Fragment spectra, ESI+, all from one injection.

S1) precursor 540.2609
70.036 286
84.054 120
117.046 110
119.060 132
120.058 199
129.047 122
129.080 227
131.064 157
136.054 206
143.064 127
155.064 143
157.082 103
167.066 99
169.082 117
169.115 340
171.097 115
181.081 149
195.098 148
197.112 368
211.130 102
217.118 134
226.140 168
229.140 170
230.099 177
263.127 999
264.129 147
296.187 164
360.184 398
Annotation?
By mass alone: 119.060 C7H7N2+. Elutes at 196 s.

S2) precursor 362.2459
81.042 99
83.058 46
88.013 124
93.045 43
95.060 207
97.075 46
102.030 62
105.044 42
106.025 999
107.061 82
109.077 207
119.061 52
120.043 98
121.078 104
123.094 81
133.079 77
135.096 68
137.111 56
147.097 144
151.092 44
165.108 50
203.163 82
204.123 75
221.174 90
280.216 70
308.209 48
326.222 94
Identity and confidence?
By mass alone: 107.061 C6H7N2+, 95.060 C5H7N2+. Elutes at 208 s.

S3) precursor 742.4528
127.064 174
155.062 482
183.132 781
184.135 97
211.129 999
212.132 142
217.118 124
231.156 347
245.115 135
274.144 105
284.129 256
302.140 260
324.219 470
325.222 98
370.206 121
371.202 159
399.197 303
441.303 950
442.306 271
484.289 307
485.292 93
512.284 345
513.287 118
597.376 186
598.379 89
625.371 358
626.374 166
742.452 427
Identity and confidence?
Ion formula probably C38H60N7O8+. This spectrum alone may not be enough to confirm it. Confidence 0.53. Elutes at 209 s.
Peak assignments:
211.129 C7H19N2O5+
217.118 C9H17N2O4+
231.156 C8H19N6O2+
245.115 C11H13N6O+
274.144 C16H20NO3+
284.129 C17H18NO3+
302.140 C18H16N5+
371.202 C15H27N6O5+
399.197 C30H25N+•
597.376 C32H49N6O5+
625.371 C33H49N6O6+
742.452 precursor
Possible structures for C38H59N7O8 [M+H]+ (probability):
CCC(C)C(NC(=O)C(NC(=O)C1CCCN1C(=O)C(Cc1ccccc1)NC(=O)C1CCCN1C(=O)CN)C(C)CC)C(=O)NC(C(=O)O)C(C)C: 11%
CCC(C)C(NC(=O)C1CCCN1C(=O)C(Cc1ccccc1)NC(=O)C1CCCN1C(=O)CN)C(=O)NC(CC(C)C)C(=O)NC(C(=O)O)C(C)C: 6%
not listed: 83%

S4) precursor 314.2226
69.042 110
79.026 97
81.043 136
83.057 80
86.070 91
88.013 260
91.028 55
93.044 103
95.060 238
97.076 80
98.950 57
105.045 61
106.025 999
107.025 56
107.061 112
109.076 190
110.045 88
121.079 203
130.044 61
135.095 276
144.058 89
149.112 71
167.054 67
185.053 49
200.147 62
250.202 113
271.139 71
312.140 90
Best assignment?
By mass alone: 109.076 C6H9N2+, 105.045 C6H5N2+, 97.076 C5H9N2+, 95.060 C5H7N2+. Elutes at 233 s.

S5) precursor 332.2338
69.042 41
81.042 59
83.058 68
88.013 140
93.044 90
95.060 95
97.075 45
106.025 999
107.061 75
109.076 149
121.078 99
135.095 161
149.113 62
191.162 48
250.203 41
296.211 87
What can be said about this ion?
By mass alone: 109.076 C6H9N2+, 95.060 C5H7N2+. Elutes at 233 s.

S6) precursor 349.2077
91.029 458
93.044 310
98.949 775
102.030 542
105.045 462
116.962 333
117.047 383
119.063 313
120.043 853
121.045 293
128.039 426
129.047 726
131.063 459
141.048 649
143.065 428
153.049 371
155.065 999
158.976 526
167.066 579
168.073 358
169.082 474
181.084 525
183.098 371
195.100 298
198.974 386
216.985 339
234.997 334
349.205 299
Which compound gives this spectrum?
By mass alone: 105.045 C6H5N2+, 91.029 C5H3N2+. Elutes at 236 s.

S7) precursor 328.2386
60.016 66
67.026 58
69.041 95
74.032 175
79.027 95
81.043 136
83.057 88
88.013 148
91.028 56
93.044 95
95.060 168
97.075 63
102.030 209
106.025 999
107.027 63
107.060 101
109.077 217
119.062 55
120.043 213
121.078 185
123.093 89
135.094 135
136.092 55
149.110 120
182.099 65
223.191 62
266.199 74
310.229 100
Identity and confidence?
By mass alone: 107.060 C6H7N2+, 95.060 C5H7N2+, 93.044 C5H5N2+. Elutes at 237 s.

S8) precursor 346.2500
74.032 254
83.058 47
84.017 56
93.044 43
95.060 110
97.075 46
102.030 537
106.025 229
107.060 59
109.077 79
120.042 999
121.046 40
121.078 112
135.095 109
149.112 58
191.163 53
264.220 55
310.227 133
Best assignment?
Mass differences fit 2 H2O to 310.227. By mass alone: 107.060 C6H7N2+. Elutes at 238 s.

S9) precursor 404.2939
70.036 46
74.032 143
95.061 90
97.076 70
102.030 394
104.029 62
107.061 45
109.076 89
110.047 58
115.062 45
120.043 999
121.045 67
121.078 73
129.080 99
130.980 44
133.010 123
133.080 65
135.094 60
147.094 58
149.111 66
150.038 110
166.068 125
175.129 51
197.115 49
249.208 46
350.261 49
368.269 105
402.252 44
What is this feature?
By mass alone: 109.076 C6H9N2+, 97.076 C5H9N2+, 95.061 C5H7N2+. Elutes at 238 s.

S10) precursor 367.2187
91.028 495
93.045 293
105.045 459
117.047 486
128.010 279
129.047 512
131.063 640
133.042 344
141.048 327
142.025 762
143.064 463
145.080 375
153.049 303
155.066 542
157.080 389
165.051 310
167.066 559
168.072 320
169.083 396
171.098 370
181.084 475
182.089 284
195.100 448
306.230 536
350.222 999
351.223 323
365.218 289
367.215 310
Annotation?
By mass alone: 105.045 C6H5N2+, 93.045 C5H5N2+. Elutes at 238 s.

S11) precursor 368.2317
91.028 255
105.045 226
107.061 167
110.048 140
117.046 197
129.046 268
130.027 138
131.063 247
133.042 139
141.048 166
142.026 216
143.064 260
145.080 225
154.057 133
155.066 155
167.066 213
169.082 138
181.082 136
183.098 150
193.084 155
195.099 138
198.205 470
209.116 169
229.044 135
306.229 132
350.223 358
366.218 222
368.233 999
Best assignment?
By mass alone: 105.045 C6H5N2+. Elutes at 240 s.

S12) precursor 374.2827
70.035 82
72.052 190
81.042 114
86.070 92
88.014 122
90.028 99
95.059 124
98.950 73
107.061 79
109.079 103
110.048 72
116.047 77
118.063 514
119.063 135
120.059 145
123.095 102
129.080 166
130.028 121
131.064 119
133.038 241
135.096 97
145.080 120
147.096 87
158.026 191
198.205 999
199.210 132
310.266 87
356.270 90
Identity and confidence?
By mass alone: 107.061 C6H7N2+. Elutes at 240 s.

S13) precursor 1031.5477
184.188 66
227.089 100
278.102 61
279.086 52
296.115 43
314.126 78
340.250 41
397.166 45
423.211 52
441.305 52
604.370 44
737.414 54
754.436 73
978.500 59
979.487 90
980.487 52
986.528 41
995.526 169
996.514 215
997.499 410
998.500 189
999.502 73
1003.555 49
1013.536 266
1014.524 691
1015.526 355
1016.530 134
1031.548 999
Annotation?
Mass differences fit H2O to 1013.536, 2 H2O to 995.526. Elutes at 242 s.

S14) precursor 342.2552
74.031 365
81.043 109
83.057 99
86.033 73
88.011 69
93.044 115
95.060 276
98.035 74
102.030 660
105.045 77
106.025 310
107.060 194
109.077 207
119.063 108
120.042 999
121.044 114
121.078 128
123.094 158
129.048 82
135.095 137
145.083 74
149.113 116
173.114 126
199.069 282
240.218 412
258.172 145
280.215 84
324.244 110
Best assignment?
Mass differences fit H2O to 324.244. By mass alone: 107.060 C6H7N2+, 105.045 C6H5N2+, 98.035 C3H4N3O+, 95.060 C5H7N2+. Elutes at 248 s.

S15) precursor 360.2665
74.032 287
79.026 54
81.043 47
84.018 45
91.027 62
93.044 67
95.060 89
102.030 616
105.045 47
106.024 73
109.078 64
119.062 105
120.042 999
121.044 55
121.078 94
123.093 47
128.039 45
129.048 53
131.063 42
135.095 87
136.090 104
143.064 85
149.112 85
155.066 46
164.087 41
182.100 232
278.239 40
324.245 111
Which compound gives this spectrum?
Mass differences fit 2 H2O to 324.245. By mass alone: 93.044 C5H5N2+. Elutes at 249 s.

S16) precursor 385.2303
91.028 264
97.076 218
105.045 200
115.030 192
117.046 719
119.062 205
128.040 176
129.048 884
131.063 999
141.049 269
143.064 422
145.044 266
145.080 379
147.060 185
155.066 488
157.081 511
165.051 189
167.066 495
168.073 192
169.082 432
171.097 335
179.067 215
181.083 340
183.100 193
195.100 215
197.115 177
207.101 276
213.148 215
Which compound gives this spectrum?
By mass alone: 105.045 C6H5N2+, 97.076 C5H9N2+. Elutes at 254 s.

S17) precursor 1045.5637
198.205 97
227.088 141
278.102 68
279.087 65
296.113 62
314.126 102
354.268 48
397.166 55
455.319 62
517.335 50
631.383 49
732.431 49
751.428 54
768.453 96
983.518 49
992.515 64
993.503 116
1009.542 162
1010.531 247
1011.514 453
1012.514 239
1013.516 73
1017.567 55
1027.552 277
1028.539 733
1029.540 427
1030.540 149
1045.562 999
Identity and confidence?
Mass differences fit H2O to 1027.552, 2 H2O to 1009.542. Elutes at 256 s.

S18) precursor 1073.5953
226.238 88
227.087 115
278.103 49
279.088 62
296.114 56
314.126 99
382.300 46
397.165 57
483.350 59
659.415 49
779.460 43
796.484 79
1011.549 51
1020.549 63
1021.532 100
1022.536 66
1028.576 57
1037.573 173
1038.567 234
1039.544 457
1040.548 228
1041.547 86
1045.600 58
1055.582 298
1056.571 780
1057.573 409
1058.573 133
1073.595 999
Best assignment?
Mass differences fit H2O to 1055.582, 2 H2O to 1037.573. Elutes at 274 s.

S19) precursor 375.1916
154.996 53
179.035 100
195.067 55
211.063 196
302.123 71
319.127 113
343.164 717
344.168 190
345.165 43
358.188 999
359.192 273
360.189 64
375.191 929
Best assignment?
Ion formula probably C20H27N2O5+. This ion alone may not settle the call. Confidence 0.59. Elutes at 276 s.
Peak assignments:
179.035 C9H7O4+
211.063 C13H9NO2+•
343.164 C19H23N2O4+ (CH4O lost)
358.188 C20H26N2O4+•
375.191 precursor

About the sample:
Species named by the depositors: Skin microbe isolates
Acquired on: impact HD
Preparation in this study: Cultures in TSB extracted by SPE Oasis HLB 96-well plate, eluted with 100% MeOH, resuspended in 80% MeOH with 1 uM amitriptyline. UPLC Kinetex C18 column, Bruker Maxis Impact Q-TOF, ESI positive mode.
Setting: human skin isolate
Extract: SPE HLB, 100% MeOH elution
Material: culture extract of skin isolate
Medium: TSB
Data set: Human Skin Microbiome Isolates
